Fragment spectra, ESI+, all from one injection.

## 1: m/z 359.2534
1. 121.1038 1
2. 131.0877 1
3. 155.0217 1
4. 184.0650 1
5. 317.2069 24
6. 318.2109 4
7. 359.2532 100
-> C21H36NaO3+; most likely C21H36O3 as [M+Na]+. No structure assigned. A better scan would help confirm this. It comes off at 7.5 min.
Assigned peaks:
- 317.2069 = C18H30NaO3+ loss of C3H6
- 359.2532 = C21H36NaO3+ precursor

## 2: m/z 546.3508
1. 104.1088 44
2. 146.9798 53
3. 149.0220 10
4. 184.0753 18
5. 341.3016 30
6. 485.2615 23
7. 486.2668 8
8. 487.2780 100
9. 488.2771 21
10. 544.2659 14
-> A weak lead: LPC 18:0, C26H54NO7P, [M+Na]+. It comes off at 7.6 min.

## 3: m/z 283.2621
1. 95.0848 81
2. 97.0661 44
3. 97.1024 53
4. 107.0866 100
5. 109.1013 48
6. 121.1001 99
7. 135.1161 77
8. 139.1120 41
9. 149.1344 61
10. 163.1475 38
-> C18H35O2+; most likely C18H34O2 as [M+H]+. No structure assigned. It comes off at 7.6 min.
Assigned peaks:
- 95.0848 = C7H11+ loss of C11H24O2
- 97.0661 = C6H9O+ loss of C12H26O
- 97.1024 = C7H13+ loss of C11H22O2
- 107.0866 = C8H11+ loss of C10H24O2
- 109.1013 = C8H13+ loss of C10H22O2
- 121.1001 = C9H13+ loss of C9H22O2
- 135.1161 = C10H15+ loss of C8H20O2
- 139.1120 = C9H15O+ loss of C9H20O

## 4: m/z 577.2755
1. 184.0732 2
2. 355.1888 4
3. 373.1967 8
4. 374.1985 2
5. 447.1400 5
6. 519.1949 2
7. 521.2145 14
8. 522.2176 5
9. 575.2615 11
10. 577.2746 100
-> C32H42NaO8+; most likely C32H42O8 as [M+Na]+. No structure assigned. It comes off at 7.7 min.
Assigned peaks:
- 447.1400 = C24H24NaO7+ loss of C8H18O
- 519.1949 = C28H32NaO8+ loss of C4H10
- 521.2145 = C28H34NaO8+ loss of C4H8
- 577.2746 = C32H42NaO8+ precursor

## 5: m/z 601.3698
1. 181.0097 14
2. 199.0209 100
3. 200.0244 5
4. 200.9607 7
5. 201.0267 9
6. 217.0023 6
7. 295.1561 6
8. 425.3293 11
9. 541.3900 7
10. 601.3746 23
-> Tentative composition C33H54NaO8+. It comes off at 7.9 min.
Assigned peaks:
- 181.0097 = C6H6NaO5+
- 199.0209 = C6H8NaO6+
- 295.1561 = C16H23O5+
- 425.3293 = C25H45O5+ loss of C8H9NaO3
- 601.3746 = C33H54NaO8+ precursor

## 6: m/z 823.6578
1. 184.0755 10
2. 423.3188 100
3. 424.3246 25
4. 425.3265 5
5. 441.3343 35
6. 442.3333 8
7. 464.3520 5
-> Ion formula C54H88NaO4+; adduct and structure open. A better scan would help confirm this. Some main peaks are unassigned, so the spectrum may be mixed. It comes off at 8.1 min.

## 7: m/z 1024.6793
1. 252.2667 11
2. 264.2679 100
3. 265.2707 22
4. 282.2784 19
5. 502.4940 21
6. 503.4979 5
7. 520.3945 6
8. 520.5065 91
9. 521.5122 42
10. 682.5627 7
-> [M+H]+ of C52H97NO18; a weak lead is iGb3Cer d18:1/16:0, CCCCCCCCCCCCCC=CC(O)C(COC1OC(CO)C(OC2OC(CO)C(O)C(OC3OC(CO)C(O)C(O)C3O)C2O)C(O)C1O)NC(=O)CCCCCCCCCCCCCCC or something close to it. Some main peaks are unassigned, so the spectrum may be mixed. It comes off at 8.2 min.

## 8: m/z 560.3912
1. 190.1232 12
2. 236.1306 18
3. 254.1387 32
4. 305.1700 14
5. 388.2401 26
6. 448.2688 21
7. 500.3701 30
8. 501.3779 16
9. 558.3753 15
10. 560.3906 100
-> C31H55NNaO6+; most likely C31H55NO6 as [M+Na]+. No structure assigned. It comes off at 8.2 min.
Assigned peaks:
- 190.1232 = C12H16NO+
- 254.1387 = C13H20NO4+
- 305.1700 = C16H26NaO4+
- 448.2688 = C23H39NNaO6+ loss of C8H16
- 500.3701 = C29H51NNaO4+ loss of C2H4O2
- 560.3906 = C31H55NNaO6+ precursor

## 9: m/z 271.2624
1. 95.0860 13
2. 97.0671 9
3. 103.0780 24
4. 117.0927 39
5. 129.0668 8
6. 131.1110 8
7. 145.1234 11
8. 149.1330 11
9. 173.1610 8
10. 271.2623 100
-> Ion formula C17H35O2+; adduct and structure open. It comes off at 8.4 min.

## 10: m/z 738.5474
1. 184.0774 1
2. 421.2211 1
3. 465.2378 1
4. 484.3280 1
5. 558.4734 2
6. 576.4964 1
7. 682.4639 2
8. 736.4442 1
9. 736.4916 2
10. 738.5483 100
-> Tentative composition C42H77NO7P+. A better scan would help confirm this. It comes off at 8.5 min.

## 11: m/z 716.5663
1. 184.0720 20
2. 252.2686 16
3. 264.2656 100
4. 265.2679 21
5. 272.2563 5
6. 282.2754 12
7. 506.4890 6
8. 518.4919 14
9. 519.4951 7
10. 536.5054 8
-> Ion formula C40H78NO9+; adduct and structure open. Some main peaks are unassigned, so the spectrum may be mixed. It comes off at 8.5 min.

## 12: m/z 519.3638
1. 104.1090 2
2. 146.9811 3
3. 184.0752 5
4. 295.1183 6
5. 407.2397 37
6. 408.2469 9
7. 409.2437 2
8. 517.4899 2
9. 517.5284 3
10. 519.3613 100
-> C29H52NaO6+; most likely C29H52O6 as [M+Na]+. No structure assigned. A better scan would help confirm this. It comes off at 8.7 min.
Assigned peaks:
- 407.2397 = C21H36NaO6+ loss of C8H16
- 519.3613 = C29H52NaO6+ precursor

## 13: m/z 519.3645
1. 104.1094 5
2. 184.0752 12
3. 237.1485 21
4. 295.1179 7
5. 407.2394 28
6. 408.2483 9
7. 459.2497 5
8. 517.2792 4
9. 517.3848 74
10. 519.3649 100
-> Tentative composition C29H52NaO6+. A better scan would help confirm this. It comes off at 8.7 min.

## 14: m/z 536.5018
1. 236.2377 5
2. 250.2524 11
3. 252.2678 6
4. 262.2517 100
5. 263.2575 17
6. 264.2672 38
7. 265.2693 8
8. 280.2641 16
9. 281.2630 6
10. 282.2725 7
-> A weak lead: Cer 34:2;O2, C34H65NO3, [M+H]+. It comes off at 9.1 min.
Assigned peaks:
- 236.2377 = C16H30N+
- 250.2524 = C17H32N+
- 252.2678 = C17H34N+
- 262.2517 = C18H32N+
- 264.2672 = C18H34N+
- 280.2641 = C18H34NO+

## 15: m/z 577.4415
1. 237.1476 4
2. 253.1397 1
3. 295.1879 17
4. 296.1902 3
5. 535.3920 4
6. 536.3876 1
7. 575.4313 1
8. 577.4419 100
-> Tentative composition C35H61O6+. A better scan would help confirm this. It comes off at 9.2 min.
Assigned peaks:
- 237.1476 = C14H21O3+
- 295.1879 = C17H27O4+
- 577.4419 = C35H61O6+ precursor

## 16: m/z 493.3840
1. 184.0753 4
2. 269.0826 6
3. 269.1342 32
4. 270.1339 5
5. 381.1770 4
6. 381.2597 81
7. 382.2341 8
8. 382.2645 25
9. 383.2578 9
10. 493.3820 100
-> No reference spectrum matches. Candidate ion formulas, none certain: C25H53N2O7+ (score 0.20, explains 72%). It comes off at 9.2 min.

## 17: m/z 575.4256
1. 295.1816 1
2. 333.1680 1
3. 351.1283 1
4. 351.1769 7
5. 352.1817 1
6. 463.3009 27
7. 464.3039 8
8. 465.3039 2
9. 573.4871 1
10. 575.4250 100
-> Tentative composition C33H60NaO6+. A better scan would help confirm this. It comes off at 9.3 min.
Assigned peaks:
- 351.1769 = C17H28NaO6+
- 463.3009 = C25H44NaO6+ loss of C8H16
- 575.4250 = C33H60NaO6+ precursor
Ranked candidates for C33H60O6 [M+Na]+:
- 9% tris(2-ethylhexyl) cyclohexane-1,2,4-tricarboxylate, CCCCC(CC)COC(=O)C1CCC(C(=O)OCC(CC)CCCC)C(C(=O)OCC(CC)CCCC)C1
- 4% tris(2-ethylhexyl) cyclohexane-1,3,5-tricarboxylate, CCCCC(CC)COC(=O)C1CC(C(=O)OCC(CC)CCCC)CC(C(=O)OCC(CC)CCCC)C1
- 4% tris(6-methylheptyl) cyclohexane-1,2,4-tricarboxylate, CC(C)CCCCCOC(=O)C1CCC(C(=O)OCCCCCC(C)C)C(C(=O)OCCCCCC(C)C)C1
- 3% tris(6-methylheptyl) cyclohexane-1,3,5-tricarboxylate, CC(C)CCCCCOC(=O)C1CC(C(=O)OCCCCCC(C)C)CC(C(=O)OCCCCCC(C)C)C1
- 3% tris(2-ethylhexyl) cyclohexane-1,2,3-tricarboxylate, CCCCC(CC)COC(=O)C1CCCC(C(=O)OCC(CC)CCCC)C1C(=O)OCC(CC)CCCC
- 77% something else

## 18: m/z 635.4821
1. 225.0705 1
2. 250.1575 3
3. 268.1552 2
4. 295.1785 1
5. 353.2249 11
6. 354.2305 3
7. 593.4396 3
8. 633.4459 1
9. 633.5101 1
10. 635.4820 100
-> Tentative composition C36H68NaO7+. A better scan would help confirm this. It comes off at 9.3 min.

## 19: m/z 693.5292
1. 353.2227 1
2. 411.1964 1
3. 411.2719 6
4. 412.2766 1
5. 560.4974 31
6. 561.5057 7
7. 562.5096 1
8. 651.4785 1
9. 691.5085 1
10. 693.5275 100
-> Reads as inorganic or metal-containing ion. A better scan would help confirm this. It comes off at 9.4 min.

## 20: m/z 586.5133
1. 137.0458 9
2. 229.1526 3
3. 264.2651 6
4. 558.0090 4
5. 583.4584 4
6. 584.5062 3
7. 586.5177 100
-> Tentative composition C38H68NO3+. A better scan would help confirm this. It comes off at 9.5 min.

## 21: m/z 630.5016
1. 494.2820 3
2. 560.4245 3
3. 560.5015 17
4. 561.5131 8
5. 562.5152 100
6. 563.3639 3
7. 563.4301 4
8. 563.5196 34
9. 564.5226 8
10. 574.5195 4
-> Reads as inorganic or metal-containing ion. It comes off at 9.6 min.

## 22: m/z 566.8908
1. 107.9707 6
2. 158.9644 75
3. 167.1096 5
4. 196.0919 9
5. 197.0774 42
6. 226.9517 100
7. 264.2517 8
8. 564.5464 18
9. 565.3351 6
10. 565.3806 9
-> Reads as inorganic or metal-containing ion. It comes off at 9.8 min.

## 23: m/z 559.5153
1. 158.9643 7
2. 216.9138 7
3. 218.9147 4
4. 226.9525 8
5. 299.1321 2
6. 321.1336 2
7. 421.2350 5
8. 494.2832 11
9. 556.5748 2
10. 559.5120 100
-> Reads as inorganic or metal-containing ion. A better scan would help confirm this. It comes off at 9.8 min.

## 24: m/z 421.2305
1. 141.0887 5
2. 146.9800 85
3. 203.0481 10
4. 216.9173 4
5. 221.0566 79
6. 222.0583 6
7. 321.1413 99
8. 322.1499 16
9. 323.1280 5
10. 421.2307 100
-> Ion formula C18H39NaO7P+; adduct and structure open. It comes off at 9.9 min.

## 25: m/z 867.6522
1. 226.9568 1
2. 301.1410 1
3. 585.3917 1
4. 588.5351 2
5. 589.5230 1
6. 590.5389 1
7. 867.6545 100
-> Tentative composition C49H92N2O8P+. It comes off at 9.9 min.
Assigned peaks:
- 585.3917 = C32H58O7P+
- 588.5351 = C38H70NO3+
- 867.6545 = C49H92N2O8P+ precursor

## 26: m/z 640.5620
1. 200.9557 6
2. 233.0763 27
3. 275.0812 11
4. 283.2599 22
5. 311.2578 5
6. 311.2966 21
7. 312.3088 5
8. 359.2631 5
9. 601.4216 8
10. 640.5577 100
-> Tentative composition C40H75NNaO3+. This ion alone may not settle the call. It comes off at 10.0 min.

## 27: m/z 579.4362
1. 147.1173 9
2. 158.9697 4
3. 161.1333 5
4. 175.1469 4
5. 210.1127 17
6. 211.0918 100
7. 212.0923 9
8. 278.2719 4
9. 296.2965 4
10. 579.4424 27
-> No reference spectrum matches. Candidate ion formulas, none certain: C33H59N2O6+ (score 0.36, explains 72%). Low-mass fragments fit 161.1333 C12H17+, 147.1173 C11H15+. It comes off at 10.1 min.

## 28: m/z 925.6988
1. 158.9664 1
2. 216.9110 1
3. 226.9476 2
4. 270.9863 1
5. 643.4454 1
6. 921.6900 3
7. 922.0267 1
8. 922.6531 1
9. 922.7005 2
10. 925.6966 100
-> Tentative composition C52H98N2O9P+. A better scan would help confirm this. It comes off at 10.1 min.

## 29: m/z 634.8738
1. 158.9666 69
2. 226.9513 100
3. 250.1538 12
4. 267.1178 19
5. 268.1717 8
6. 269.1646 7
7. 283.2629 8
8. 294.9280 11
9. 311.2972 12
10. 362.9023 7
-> Reads as inorganic or metal-containing ion. It comes off at 10.2 min.

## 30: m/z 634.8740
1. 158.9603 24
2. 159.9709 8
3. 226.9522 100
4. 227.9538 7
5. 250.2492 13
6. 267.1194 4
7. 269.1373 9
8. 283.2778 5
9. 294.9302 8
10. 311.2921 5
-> Reads as inorganic or metal-containing ion. A better scan would help confirm this. It comes off at 10.3 min.

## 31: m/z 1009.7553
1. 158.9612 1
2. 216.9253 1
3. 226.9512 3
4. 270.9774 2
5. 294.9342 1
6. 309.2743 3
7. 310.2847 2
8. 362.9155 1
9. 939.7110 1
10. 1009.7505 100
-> Tentative composition C56H106NaO13+. This ion alone may not settle the call. It comes off at 10.4 min.

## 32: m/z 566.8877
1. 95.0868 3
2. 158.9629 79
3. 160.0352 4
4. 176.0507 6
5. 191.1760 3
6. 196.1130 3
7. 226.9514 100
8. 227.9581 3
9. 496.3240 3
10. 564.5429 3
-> Reads as inorganic or metal-containing ion. It comes off at 10.4 min.

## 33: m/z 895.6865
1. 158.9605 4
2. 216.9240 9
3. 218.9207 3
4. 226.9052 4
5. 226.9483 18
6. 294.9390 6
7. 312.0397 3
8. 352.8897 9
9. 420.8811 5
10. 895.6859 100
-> Tentative composition C51H96N2O8P+. It comes off at 10.4 min.

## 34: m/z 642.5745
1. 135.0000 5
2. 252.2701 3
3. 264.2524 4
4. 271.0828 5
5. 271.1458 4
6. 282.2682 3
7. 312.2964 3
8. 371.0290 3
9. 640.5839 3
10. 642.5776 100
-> Tentative composition C42H76NO3+. A better scan would help confirm this. It comes off at 10.6 min.

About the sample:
Source given for the study: animalia
Mass spectrometer: maXis
Preparation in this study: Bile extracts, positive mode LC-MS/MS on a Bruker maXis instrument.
Material: bile
Method: positive mode LC-MS/MS, maXis
Project: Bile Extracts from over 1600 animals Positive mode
Keywords: Bile Acids, Animals, Bile Salts
